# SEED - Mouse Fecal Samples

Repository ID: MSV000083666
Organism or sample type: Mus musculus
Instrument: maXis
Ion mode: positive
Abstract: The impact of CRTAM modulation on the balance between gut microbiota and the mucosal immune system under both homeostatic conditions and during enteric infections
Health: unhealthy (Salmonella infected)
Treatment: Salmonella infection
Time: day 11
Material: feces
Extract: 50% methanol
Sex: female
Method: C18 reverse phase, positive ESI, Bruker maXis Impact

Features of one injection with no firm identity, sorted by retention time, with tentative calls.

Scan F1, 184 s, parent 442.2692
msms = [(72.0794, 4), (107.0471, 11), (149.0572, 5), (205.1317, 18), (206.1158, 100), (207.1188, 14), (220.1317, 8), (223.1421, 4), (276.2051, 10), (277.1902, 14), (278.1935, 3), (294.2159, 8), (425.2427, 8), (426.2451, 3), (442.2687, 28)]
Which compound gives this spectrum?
C25H36N3O4+; most likely C25H35N3O4 as [M+H]+. No structure assigned. Likely class: Phenols. Confidence 0.88.
Chance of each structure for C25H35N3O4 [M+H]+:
  11% NCCCCN(CCCNC(=O)CCc1ccc(O)cc1)C(=O)CCc1ccc(O)cc1 (in silico)
  5% O=C(CCc1ccc(O)cc1)NCCCCNCCCNC(=O)CCc1ccc(O)cc1 (in silico)
  84% other

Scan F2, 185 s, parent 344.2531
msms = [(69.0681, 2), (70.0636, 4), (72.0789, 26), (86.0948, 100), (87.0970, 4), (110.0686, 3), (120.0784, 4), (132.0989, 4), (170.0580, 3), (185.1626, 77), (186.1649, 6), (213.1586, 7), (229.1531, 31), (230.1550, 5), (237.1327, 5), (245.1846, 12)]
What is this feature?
Tentatively Val-Leu-Ile, CCC(C)C(NC(=O)C(CC(C)C)NC(=O)C(N)C(C)C)C(=O)O or a related isomer (C17H33N3O4, [M+H]+). Likely class: Polypeptides. Confidence 0.51.
Chance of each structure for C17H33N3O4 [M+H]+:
  6% Val-Ile-Ile, CCC(C)C(NC(=O)C(NC(=O)C(N)C(C)C)C(C)CC)C(=O)O
  4% Val-Ile-Leu, CCC(C)C(NC(=O)C(N)C(C)C)C(=O)NC(CC(C)C)C(=O)O
  3% Val-Leu-Ile, CCC(C)C(NC(=O)C(CC(C)C)NC(=O)C(N)C(C)C)C(=O)O
  87% other

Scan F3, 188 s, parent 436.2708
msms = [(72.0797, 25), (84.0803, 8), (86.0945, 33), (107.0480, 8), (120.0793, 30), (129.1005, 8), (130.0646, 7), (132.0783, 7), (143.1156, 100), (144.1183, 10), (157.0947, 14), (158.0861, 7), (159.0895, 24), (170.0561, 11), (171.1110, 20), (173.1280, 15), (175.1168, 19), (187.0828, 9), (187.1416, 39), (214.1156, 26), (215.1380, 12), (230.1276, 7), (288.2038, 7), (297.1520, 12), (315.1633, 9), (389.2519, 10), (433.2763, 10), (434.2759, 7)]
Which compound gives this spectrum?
By mass alone: 130.0646 C9H8N+, 86.0945 C5H12N+, 84.0803 C5H10N+, 72.0797 C4H10N+. Often a marker: 86.0945 (leucine or isoleucine immonium); isomers are possible. No formula scored well. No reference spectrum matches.
